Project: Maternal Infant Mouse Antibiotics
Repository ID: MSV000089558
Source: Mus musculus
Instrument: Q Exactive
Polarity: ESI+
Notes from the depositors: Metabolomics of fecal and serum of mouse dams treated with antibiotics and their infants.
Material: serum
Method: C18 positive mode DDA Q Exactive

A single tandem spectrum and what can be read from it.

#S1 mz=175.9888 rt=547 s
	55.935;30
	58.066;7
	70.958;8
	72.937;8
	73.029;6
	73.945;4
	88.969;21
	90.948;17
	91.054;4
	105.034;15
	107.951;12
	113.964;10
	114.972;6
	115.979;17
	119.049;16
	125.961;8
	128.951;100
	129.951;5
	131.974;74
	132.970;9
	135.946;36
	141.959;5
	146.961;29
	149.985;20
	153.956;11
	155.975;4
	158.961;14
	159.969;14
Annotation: Reads as inorganic or metal-containing ion. Confidence 0.80.
